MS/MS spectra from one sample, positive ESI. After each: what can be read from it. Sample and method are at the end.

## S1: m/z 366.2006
173.1279 = 100 = C8H17N2O2+ loss of C10H11NO3
201.1214 = 77 = C9H17N2O3+ loss of C9H11NO2
120.0798 = 64 = C8H10N+
86.0959 = 50 = C5H12N+
166.0842 = 24 = C9H12NO2+
202.1230 = 22
364.2184 = 17
116.0690 = 16 = C5H10NO2+
174.1281 = 15
364.1768 = 12
244.1586 = 10
279.1623 = 10
287.0859 = 9
303.2583 = 9
162.0956 = 9
129.1010 = 8 = C6H13N2O+
260.1923 = 8
187.0652 = 8
Call: C18H28N3O5+; most likely C18H27N3O5 as [M+H]+. No structure assigned. Confidence 0.81. RT = 177 s.
Structure candidates for C18H27N3O5 [M+H]+, most likely first: 0.19 Ser-Leu-Phe, CC(C)CC(NC(=O)C(N)CO)C(=O)NC(Cc1ccccc1)C(=O)O; 0.18 Ser-Ile-Phe, CCC(C)C(NC(=O)C(N)CO)C(=O)NC(Cc1ccccc1)C(=O)O; 0.10 Leu-Ser-Phe, CC(C)CC(N)C(=O)NC(CO)C(=O)NC(Cc1ccccc1)C(=O)O; 0.06 Thr-Val-Phe, CC(C)C(NC(=O)C(N)C(C)O)C(=O)NC(Cc1ccccc1)C(=O)O; 0.05 CC(C)CC(NC(=O)C(O)CN)C(=O)NC(Cc1ccccc1)C(=O)O; 0.42 not listed

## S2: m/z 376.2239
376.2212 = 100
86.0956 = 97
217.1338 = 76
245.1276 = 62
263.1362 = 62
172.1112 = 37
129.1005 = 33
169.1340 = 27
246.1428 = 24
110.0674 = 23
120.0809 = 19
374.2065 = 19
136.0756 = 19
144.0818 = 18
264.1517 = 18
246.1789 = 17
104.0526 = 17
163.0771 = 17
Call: Best ion formula, uncertain: C20H30N3O4+. This scan alone may not settle the call. RT = 177 s

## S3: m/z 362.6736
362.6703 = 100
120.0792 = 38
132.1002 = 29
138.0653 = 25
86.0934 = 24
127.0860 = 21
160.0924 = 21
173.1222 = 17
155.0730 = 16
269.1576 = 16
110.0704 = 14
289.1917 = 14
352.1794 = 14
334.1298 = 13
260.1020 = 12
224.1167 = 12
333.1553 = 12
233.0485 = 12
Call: By mass alone: 127.0860 C6H11N2O+, 120.0792 C8H10N+. Commonly read as 120.0792 (phenylalanine immonium), though other structures fit. RT = 178 s

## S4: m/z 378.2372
213.1576 = 100 = C11H21N2O2+ loss of C9H11NO2
185.1634 = 53 = C10H21N2O+ loss of C10H11NO3
376.2211 = 50
217.1338 = 32
245.1295 = 28 = C19H17+ loss of CH15N3O4
378.2379 = 24 = C20H32N3O4+ precursor
229.1526 = 23 = C11H21N2O3+ loss of C9H11NO
86.0956 = 20 = C5H12N+
214.1624 = 16
120.0788 = 13 = C8H10N+
166.0875 = 12
265.1537 = 6 = C14H21N2O3+ loss of C6H11NO
172.1141 = 5
249.1236 = 5 = C18H17O+ loss of C2H15N3O3
335.1651 = 5
186.1663 = 5
376.1082 = 4
246.1330 = 4
Call: Tentatively Val-Leu-Phe, CC(C)CC(NC(=O)C(N)C(C)C)C(=O)NC(Cc1ccccc1)C(=O)O or a related isomer (C20H31N3O4, [M+H]+). Likely class: Polypeptides. Confidence 0.51. RT = 179 s.
Structure candidates for C20H31N3O4 [M+H]+, most likely first: 0.15 Leu-Val-Phe, CC(C)CC(N)C(=O)NC(C(=O)NC(Cc1ccccc1)C(=O)O)C(C)C; 0.08 Ile-Val-Phe, CCC(C)C(N)C(=O)NC(C(=O)NC(Cc1ccccc1)C(=O)O)C(C)C; 0.05 Val-Ile-Phe, CCC(C)C(NC(=O)C(N)C(C)C)C(=O)NC(Cc1ccccc1)C(=O)O; 0.04 Val-Leu-Phe, CC(C)CC(NC(=O)C(N)C(C)C)C(=O)NC(Cc1ccccc1)C(=O)O; 0.68 not listed

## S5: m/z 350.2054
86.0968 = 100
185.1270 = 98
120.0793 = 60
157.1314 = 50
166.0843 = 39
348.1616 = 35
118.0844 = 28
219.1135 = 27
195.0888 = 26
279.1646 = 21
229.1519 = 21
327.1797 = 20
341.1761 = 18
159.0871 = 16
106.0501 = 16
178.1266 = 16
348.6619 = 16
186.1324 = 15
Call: C18H28N3O4+; most likely C18H27N3O4 as [M+H]+. No structure assigned. RT = 179 s

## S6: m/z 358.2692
86.0961 = 100 = C5H12N+
227.1738 = 84 = C12H23N2O2+ loss of C6H13NO2
199.1788 = 59 = C11H23N2O+ loss of C7H13NO3
358.2675 = 30 = C18H36N3O4+ precursor
120.0790 = 23 = C8H10N+
228.1747 = 16
215.1367 = 14 = C10H19N2O3+ loss of C8H17NO
87.0992 = 14
84.0799 = 13 = C5H10N+
147.1134 = 10
356.1918 = 10
136.0771 = 9
116.0697 = 9 = C5H10NO2+
245.1866 = 9
157.1385 = 9
132.0968 = 8
129.1067 = 8
149.0977 = 8
Call: Best ion formula, uncertain: C18H36N3O4+. Confidence 0.57. RT = 180 s.
Structure candidates for C18H35N3O4 [M+H]+, most likely first: 0.20 Leu-leu-leu, CC(C)CC(N)C(=O)NC(CC(C)C)C(=O)NC(CC(C)C)C(=O)O; 0.05 Ile-Ile-Ile, CCC(C)C(N)C(=O)NC(C(=O)NC(C(=O)O)C(C)CC)C(C)CC; 0.05 Leu-Ile-Ile, CCC(C)C(NC(=O)C(NC(=O)C(N)CC(C)C)C(C)CC)C(=O)O; 0.04 Leu-Ile-Leu, CCC(C)C(NC(=O)C(N)CC(C)C)C(=O)NC(CC(C)C)C(=O)O; 0.04 Leu-Leu-Ile, CCC(C)C(NC(=O)C(CC(C)C)NC(=O)C(N)CC(C)C)C(=O)O; 0.62 not listed

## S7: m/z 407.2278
120.0796 = 100 = C8H10N+
136.0741 = 80 = C8H10NO+
86.0958 = 56 = C5H12N+
249.1596 = 56
277.1540 = 48 = C15H21N2O3+ loss of C5H10N2O2
407.2268 = 38 = C20H31N4O5+ precursor
274.1173 = 34 = C14H16N3O3+ loss of C6H15NO2
405.2176 = 33
246.1206 = 32 = C13H16N3O2+ loss of C7H15NO3
165.1036 = 27
277.1191 = 26
129.1023 = 24
121.0817 = 23
219.1124 = 18 = C12H15N2O2+ loss of C8H16N2O3
243.1350 = 17 = C16H19O2+ loss of C4H12N4O3
249.1240 = 17 = C18H17O+ loss of C2H14N4O4
115.0468 = 16
191.1111 = 16 = C6H15N4O3+
Call: Best ion formula, uncertain: C20H31N4O5+. This scan alone may not settle the call. Confidence 0.81. RT = 181 s

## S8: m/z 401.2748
143.1169 = 100 = C7H15N2O+
229.1541 = 92 = C11H21N2O3+ loss of C8H16N2O2
86.0957 = 51 = C5H12N+
120.0785 = 49
401.2776 = 48
214.1175 = 40 = C9H16N3O3+ loss of C10H21NO2
399.2628 = 33
270.1779 = 32 = C13H24N3O3+ loss of C6H13NO2
274.1158 = 29
230.1542 = 26
390.1954 = 25
231.1669 = 24 = C11H23N2O3+ loss of C8H14N2O2
172.1106 = 22 = C12H14N+
132.1017 = 21 = C6H14NO2+
212.1009 = 21 = C9H14N3O3+ loss of C10H23NO2
284.1947 = 21 = C14H26N3O3+ loss of C5H11NO2
147.1100 = 20
130.0330 = 19
Call: C19H37N4O5+; most likely C19H36N4O5 as [M+H]+. No structure assigned. This scan alone may not settle the call. Confidence 0.90. RT = 181 s

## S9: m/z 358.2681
86.0960 = 100 = C5H12N+
227.1752 = 63
199.1423 = 60 = C10H19N2O2+ loss of C8H17NO2
199.1774 = 43 = C11H23N2O+ loss of C7H13NO3
228.1741 = 36 = C16H22N+ loss of C2H14N2O4
227.1457 = 28
358.2669 = 25 = C18H36N3O4+ precursor
233.1586 = 22
120.0814 = 20
201.1110 = 18 = C10H17O4+ loss of C8H19N3
271.1455 = 15
132.1002 = 15 = C6H14NO2+
130.0870 = 14
130.0672 = 12
202.0986 = 12
339.1632 = 12
356.1566 = 10
271.1982 = 10 = C14H27N2O3+ loss of C4H9NO
Call: Best ion formula, uncertain: C18H36N3O4+. Confidence 0.59. RT = 182 s.
Structure candidates for C18H35N3O4 [M+H]+, most likely first: 0.20 Leu-leu-leu, CC(C)CC(N)C(=O)NC(CC(C)C)C(=O)NC(CC(C)C)C(=O)O; 0.07 Leucyl-leucyl-norleucine, CCCCC(NC(=O)C(CC(C)C)NC(=O)C(N)CC(C)C)C(=O)O; 0.06 Ile-Ile-Ile, CCC(C)C(N)C(=O)NC(C(=O)NC(C(=O)O)C(C)CC)C(C)CC; 0.05 Leu-Ile-Ile, CCC(C)C(NC(=O)C(NC(=O)C(N)CC(C)C)C(C)CC)C(=O)O; 0.04 Leu-Leu-Ile, CCC(C)C(NC(=O)C(CC(C)C)NC(=O)C(N)CC(C)C)C(=O)O; 0.58 not listed

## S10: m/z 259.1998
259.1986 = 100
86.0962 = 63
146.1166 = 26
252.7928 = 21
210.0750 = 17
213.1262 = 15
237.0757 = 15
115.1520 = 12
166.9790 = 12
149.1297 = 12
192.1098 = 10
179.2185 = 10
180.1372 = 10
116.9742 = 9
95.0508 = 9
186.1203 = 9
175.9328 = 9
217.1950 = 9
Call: Ion formula C13H27N2O3+; adduct and structure open. This scan alone may not settle the call. RT = 183 s

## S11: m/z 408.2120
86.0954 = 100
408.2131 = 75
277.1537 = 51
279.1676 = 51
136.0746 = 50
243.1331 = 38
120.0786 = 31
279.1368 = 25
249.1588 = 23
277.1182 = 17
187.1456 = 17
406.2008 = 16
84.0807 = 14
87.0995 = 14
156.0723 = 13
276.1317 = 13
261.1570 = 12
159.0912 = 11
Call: Neutral losses: C5H7NO3 to 279.1676. By mass alone: 86.0954 C5H12N+, 84.0807 C5H10N+. Commonly read as 86.0954 (leucine or isoleucine immonium), though other structures fit. RT = 183 s

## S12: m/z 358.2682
227.1737 = 100 = C12H23N2O2+ loss of C6H13NO2
86.0962 = 57 = C5H12N+
199.1781 = 54 = C11H23N2O+ loss of C7H13NO3
358.2672 = 33 = C18H36N3O4+ precursor
245.1849 = 20 = C12H25N2O3+ loss of C6H11NO
228.1734 = 13 = C16H22N+ loss of C2H14N2O4
316.1238 = 9
329.1188 = 8
338.1260 = 7
216.1296 = 6
120.0787 = 6 = C8H10N+
325.1342 = 6
200.1815 = 5
250.1527 = 5
215.1178 = 4
338.1753 = 4
242.1380 = 4 = C12H20NO4+ loss of C6H16N2
280.1777 = 4
Call: C18H36N3O4+; most likely C18H35N3O4 as [M+H]+. No structure assigned. Confidence 0.96. RT = 187 s.
Structure candidates for C18H35N3O4 [M+H]+, most likely first: 0.14 Leu-leu-leu, CC(C)CC(N)C(=O)NC(CC(C)C)C(=O)NC(CC(C)C)C(=O)O; 0.04 Ile-Ile-Ile, CCC(C)C(N)C(=O)NC(C(=O)NC(C(=O)O)C(C)CC)C(C)CC; 0.03 Ile-Leu-Leu, CCC(C)C(N)C(=O)NC(CC(C)C)C(=O)NC(CC(C)C)C(=O)O; 0.03 Leu-Ile-Leu, CCC(C)C(NC(=O)C(N)CC(C)C)C(=O)NC(CC(C)C)C(=O)O; 0.76 not listed

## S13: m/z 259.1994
259.1999 = 100 = C13H27N2O3+ precursor
160.1318 = 78 = C8H18NO2+ loss of C5H9NO
86.0962 = 34 = C5H12N+ loss of C8H15NO3
146.1167 = 21 = C7H16NO2+ loss of C6H11NO
185.1653 = 10
213.1510 = 9
161.1350 = 9
167.0236 = 6
214.7582 = 5
251.7824 = 5
192.0840 = 4
248.2488 = 4
182.9936 = 3
87.0848 = 3
190.0375 = 3
237.1099 = 3
Call: C13H27N2O3+; most likely C13H26N2O3 as [M+H]+. No structure assigned. Likely class: Carboxylic acids and derivatives. This scan alone may not settle the call. Confidence 0.84. RT = 187 s.
Structure candidates for C13H26N2O3 [M+H]+, most likely first: 0.14 Leu-leu-ome, COC(=O)C(CC(C)C)NC(=O)C(N)CC(C)C; 0.04 CCC(C)C(NC(=O)C(N)CC(C)C)C(=O)OC (in silico); 0.03 methyl 2-(3-isopentylureido)-3-methylpentanoate, CCC(C)C(NC(=O)NCCC(C)C)C(=O)OC; 0.79 not listed

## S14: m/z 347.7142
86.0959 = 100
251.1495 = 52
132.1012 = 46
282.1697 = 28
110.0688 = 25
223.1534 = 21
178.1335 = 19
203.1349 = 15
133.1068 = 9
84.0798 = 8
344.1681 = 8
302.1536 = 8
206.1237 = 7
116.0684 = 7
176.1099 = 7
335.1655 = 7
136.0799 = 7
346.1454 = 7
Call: By mass alone: 132.1012 C6H14NO2+, 86.0959 C5H12N+, 84.0798 C5H10N+. Commonly read as 86.0959 (leucine or isoleucine immonium), though other structures fit. RT = 187 s

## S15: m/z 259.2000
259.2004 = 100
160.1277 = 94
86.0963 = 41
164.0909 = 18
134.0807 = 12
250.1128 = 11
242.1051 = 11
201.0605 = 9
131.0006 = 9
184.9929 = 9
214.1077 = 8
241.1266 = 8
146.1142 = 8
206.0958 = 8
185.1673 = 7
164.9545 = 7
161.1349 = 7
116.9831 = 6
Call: Ion formula C13H27N2O3+; adduct and structure open. This scan alone may not settle the call. RT = 189 s

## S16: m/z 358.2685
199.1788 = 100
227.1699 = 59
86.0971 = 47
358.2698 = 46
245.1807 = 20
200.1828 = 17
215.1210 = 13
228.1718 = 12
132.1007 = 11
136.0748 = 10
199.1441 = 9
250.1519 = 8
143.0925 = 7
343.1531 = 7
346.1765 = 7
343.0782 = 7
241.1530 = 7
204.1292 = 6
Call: Ion formula C18H36N3O4+; adduct and structure open. This scan alone may not settle the call. RT = 189 s

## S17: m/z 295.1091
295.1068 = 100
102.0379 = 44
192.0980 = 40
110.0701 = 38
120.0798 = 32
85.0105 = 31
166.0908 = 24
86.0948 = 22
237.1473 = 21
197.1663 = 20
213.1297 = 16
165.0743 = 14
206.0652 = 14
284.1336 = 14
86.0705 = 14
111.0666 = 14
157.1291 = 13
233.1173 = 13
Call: Best ion formula, uncertain: C14H19N2O3S+. This scan alone may not settle the call. RT = 191 s

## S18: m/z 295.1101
120.0788 = 100 = C8H10N+ loss of C6H9NO3S
295.1089 = 76 = C14H19N2O3S+ precursor
192.1025 = 29
146.0956 = 27 = C10H12N+ loss of C4H7NO3S
110.0697 = 25
166.0858 = 24 = C9H12NO2+ loss of C5H7NOS
197.1023 = 18 = C10H15NO3+•
206.0611 = 18 = C11H12NOS+ loss of C3H7NO2
102.0429 = 17
86.0960 = 15 = C5H12N+
159.0930 = 15 = C7H15N2S+ loss of C7H4O3
183.1496 = 12
293.2232 = 11
249.1090 = 11
256.1330 = 10
247.0652 = 10
243.1296 = 10
113.0615 = 9
Call: C14H19N2O3S+; most likely C14H18N2O3S as [M+H]+. No structure assigned. Likely class: Carboxylic acids and derivatives. This scan alone may not settle the call. Confidence 0.86. RT = 192 s.
Structure candidates for C14H18N2O3S [M+H]+, most likely first: 0.18 CC1NC(C(=O)NC(Cc2ccccc2)C(=O)O)CS1; 0.82 not listed

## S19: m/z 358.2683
227.1730 = 100 = C12H23N2O2+ loss of C6H13NO2
199.1786 = 63 = C11H23N2O+ loss of C7H13NO3
86.0960 = 47 = C5H12N+
358.2689 = 29 = C18H36N3O4+ precursor
245.1820 = 18
228.1764 = 13
200.1823 = 8
132.0995 = 5
Call: C18H36N3O4+; most likely C18H35N3O4 as [M+H]+. No structure assigned. Confidence 0.99. RT = 196 s.
Structure candidates for C18H35N3O4 [M+H]+, most likely first: 0.14 Leu-leu-leu, CC(C)CC(N)C(=O)NC(CC(C)C)C(=O)NC(CC(C)C)C(=O)O; 0.04 Ile-Ile-Ile, CCC(C)C(N)C(=O)NC(C(=O)NC(C(=O)O)C(C)CC)C(C)CC; 0.03 Ile-Leu-Leu, CCC(C)C(N)C(=O)NC(CC(C)C)C(=O)NC(CC(C)C)C(=O)O; 0.03 Leu-Ile-Leu, CCC(C)C(NC(=O)C(N)CC(C)C)C(=O)NC(CC(C)C)C(=O)O; 0.76 not listed

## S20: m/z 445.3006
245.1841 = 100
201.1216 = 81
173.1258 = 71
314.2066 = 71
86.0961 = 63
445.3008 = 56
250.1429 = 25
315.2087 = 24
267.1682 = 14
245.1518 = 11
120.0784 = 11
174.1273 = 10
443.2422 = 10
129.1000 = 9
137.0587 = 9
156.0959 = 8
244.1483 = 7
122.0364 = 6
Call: By mass alone: 86.0961 C5H12N+. Commonly read as 86.0961 (leucine or isoleucine immonium), though other structures fit. RT = 207 s

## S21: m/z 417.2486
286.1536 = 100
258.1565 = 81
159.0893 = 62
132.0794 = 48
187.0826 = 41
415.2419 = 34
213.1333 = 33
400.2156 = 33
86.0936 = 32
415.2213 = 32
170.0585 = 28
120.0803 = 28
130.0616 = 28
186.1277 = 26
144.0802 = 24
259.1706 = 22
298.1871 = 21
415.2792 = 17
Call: By mass alone: 144.0802 C10H10N+, 132.0794 C9H10N+, 120.0803 C8H10N+. Commonly read as 120.0803 (phenylalanine immonium), though other structures fit. RT = 208 s

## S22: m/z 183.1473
156.1365 = 100 = C9H18NO+ loss of HCN
183.1461 = 58 = C10H19N2O+ precursor
141.9627 = 20
113.9633 = 17
97.9693 = 15
159.9655 = 12
157.1358 = 12
85.0657 = 9
159.0460 = 6
109.0644 = 5 = C7H9O+ loss of C3H10N2
167.0127 = 5
136.9914 = 4
138.0959 = 4
162.0053 = 4
Call: C10H19N2O+; most likely C10H18N2O as [M+H]+. No structure assigned. This scan alone may not settle the call. Confidence 0.79. RT = 209 s

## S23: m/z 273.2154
273.2167 = 100 = C14H29N2O3+ precursor
86.0953 = 94 = C5H12N+ loss of C9H17NO3
160.1319 = 90 = C8H18NO2+ loss of C6H11NO
161.1332 = 15
237.1593 = 10
227.1682 = 7
227.1858 = 7
255.1638 = 7
87.0990 = 7
271.0775 = 5
229.2229 = 4
113.8930 = 4
208.1005 = 4
249.0471 = 4
255.2025 = 4
200.1805 = 4
232.0664 = 4
Call: C14H29N2O3+; most likely C14H28N2O3 as [M+H]+. No structure assigned. Likely class: Carboxylic acids and derivatives. Confidence 0.79. RT = 211 s

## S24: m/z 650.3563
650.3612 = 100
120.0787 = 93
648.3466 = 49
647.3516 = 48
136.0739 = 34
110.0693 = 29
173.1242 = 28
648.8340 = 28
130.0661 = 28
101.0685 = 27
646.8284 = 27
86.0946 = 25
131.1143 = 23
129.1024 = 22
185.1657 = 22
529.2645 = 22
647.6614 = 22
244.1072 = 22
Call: By mass alone: 86.0946 C5H12N+. Commonly read as 86.0946 (leucine or isoleucine immonium), though other structures fit. RT = 212 s

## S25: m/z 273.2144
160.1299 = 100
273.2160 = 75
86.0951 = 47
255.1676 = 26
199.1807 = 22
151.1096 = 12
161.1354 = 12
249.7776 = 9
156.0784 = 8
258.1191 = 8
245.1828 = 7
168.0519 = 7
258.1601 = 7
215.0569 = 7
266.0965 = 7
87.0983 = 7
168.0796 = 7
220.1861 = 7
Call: Ion formula C14H29N2O3+; adduct and structure open. This scan alone may not settle the call. RT = 212 s

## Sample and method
Organism or sample type: Mus musculus
Acquired on: maXis
Preparation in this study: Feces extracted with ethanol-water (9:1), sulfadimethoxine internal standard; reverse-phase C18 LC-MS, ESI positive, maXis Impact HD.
Sample metadata: extract: ethanol-water (9:1); antibiotics: none; genotype: wild type; strain: C57Bl/6; method: reverse phase C18, ESI positive, maXis Impact HD; treatment: normal chow diet; material: feces; time: 6 months
Study: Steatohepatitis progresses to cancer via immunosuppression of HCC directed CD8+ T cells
